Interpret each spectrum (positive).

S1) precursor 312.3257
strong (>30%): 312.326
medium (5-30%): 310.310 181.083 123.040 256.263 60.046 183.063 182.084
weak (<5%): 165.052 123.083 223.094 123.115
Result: Best ion formula, uncertain: C20H42NO+. This scan alone may not settle the call. Observed at 575 s.

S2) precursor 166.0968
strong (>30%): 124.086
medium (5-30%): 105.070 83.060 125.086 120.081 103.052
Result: Best ion formula, uncertain: C8H12N3O+. Observed at 589 s.
Fragment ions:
- 83.060 C4H7N2+ loss of C4H5NO
- 124.086 C6H10N3+ loss of C2H2O

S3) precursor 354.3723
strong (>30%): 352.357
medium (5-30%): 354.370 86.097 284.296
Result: Ion formula C23H48NO+; adduct and structure open. Observed at 590 s.

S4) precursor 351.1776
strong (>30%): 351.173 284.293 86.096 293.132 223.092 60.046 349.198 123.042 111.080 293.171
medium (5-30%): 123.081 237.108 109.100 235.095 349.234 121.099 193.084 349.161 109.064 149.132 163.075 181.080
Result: Low-mass fragments fit 149.132 C11H17+, 123.081 C8H11O+, 109.100 C8H13+, 86.096 C5H12N+. Commonly read as 86.096 (leucine or isoleucine immonium), though other structures fit. No formula scored well. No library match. Observed at 590 s.

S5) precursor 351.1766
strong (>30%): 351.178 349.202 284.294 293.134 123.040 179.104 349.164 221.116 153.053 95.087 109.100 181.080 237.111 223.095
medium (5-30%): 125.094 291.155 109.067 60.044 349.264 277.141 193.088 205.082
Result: Best ion formula, uncertain: C17H28NaO6+. This scan alone may not settle the call. Observed at 595 s.
Fragment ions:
- 109.100 C8H13+
- 123.040 C5H8NaO2+
- 125.094 C6H14NaO+
- 153.053 C8H9O3+ loss of C9H19NaO3
- 179.104 C9H16NaO2+ loss of C8H12O4
- 205.082 C10H14NaO3+ loss of C7H14O3
- 237.111 C13H17O4+ loss of C4H11NaO2
- 291.155 C15H24NaO4+ loss of C2H4O2
- 293.134 C14H22NaO5+ loss of C3H6O
- 351.178 C17H28NaO6+ (precursor)

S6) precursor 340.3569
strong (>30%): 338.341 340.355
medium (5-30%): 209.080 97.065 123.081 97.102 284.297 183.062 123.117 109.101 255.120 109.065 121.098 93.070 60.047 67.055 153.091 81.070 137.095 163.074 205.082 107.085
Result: Ion formula C22H46NO+; adduct and structure open. Observed at 600 s.

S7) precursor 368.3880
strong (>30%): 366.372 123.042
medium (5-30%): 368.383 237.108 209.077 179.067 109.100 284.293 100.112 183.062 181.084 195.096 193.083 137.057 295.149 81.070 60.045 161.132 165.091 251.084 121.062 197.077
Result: Low-mass fragments fit 161.132 C12H17+, 109.100 C8H13+, 100.112 C6H14N+, 81.070 C6H9+. No formula scored well. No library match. Observed at 601 s.

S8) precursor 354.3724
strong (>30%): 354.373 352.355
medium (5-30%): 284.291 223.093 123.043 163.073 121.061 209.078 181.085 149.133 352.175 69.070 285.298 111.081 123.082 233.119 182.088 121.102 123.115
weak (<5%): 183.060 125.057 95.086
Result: Ion formula C23H48NO+; adduct and structure open. This scan alone may not settle the call. Observed at 603 s.

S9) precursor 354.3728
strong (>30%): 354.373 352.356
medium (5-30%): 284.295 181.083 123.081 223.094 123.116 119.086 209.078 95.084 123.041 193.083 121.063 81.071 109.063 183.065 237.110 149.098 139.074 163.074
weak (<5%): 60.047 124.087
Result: Ion formula C23H48NO+; adduct and structure open. Observed at 605 s.

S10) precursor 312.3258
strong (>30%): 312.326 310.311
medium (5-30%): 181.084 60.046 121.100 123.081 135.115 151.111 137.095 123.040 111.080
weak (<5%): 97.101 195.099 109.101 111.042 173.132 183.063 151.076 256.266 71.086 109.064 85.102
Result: Best ion formula, uncertain: C20H42NO+. This scan alone may not settle the call. Observed at 606 s.

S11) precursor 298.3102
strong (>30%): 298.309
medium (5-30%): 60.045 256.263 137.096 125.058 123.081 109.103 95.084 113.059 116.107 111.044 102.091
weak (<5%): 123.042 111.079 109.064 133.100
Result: Best ion formula, uncertain: C19H40NO+. Observed at 617 s.

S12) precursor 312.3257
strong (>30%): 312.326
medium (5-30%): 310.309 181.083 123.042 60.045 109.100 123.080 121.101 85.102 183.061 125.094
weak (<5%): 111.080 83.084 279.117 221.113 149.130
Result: Ion C20H42NO+, likely [M+H]+ of C20H41NO; structure open. Observed at 637 s.

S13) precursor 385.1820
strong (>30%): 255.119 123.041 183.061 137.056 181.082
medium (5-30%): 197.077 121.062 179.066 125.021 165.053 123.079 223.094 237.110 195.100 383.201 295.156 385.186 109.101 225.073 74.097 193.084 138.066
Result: Best ion formula, uncertain: C17H30NaO8+. Observed at 650 s.
Fragment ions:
- 109.101 C8H13+
- 121.062 C6H10NaO+
- 123.041 C5H8NaO2+
- 123.079 C8H11O+
- 125.021 C4H6NaO3+
- 137.056 C6H10NaO2+
- 179.066 C8H12NaO3+
- 181.082 C8H14NaO3+
- 183.061 C7H12NaO4+
- 193.084 C9H14NaO3+ loss of C8H16O5
- 195.100 C11H15O3+ loss of C6H15NaO5
- 197.077 C8H14NaO4+ loss of C9H16O4
- 223.094 C10H16NaO4+ loss of C7H14O4
- 225.073 C9H14NaO5+ loss of C8H16O3
- 237.110 C11H18NaO4+ loss of C6H12O4
- 255.119 C11H20NaO5+ loss of C6H10O3
- 385.186 C17H30NaO8+ (precursor)

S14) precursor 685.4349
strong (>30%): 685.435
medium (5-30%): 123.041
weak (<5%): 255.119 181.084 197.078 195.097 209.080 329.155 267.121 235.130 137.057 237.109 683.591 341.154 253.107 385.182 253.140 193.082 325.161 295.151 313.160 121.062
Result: Ion formula C42H63NaO4P+; adduct and structure open. Another ion of the same compound would help confirm this. Observed at 669 s.

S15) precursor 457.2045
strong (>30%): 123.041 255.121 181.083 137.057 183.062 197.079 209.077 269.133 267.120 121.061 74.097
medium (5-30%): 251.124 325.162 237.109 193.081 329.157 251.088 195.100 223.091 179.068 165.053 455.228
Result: Best ion formula, uncertain: C20H34NaO10+. This spectrum alone may not be enough to confirm it. Observed at 678 s.
Fragment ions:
- 121.061 C6H10NaO+
- 123.041 C5H8NaO2+
- 137.057 C6H10NaO2+
- 165.053 C7H10NaO3+
- 179.068 C8H12NaO3+
- 181.083 C8H14NaO3+
- 183.062 C7H12NaO4+
- 195.100 C11H15O3+
- 197.079 C8H14NaO4+
- 209.077 C9H14NaO4+
- 237.109 C11H18NaO4+
- 251.088 C11H16NaO5+
- 251.124 C12H20NaO4+
- 267.120 C12H20NaO5+ loss of C8H14O5
- 325.162 C15H26NaO6+ loss of C5H8O4

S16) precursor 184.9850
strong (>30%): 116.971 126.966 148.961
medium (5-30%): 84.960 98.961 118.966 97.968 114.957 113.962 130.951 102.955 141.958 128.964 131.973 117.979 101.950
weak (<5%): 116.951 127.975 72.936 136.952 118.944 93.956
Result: Likely inorganic or metal-containing ion. Observed at 734 s.

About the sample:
Instrument: maXis
Method: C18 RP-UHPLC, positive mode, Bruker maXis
Run type: blank
Title: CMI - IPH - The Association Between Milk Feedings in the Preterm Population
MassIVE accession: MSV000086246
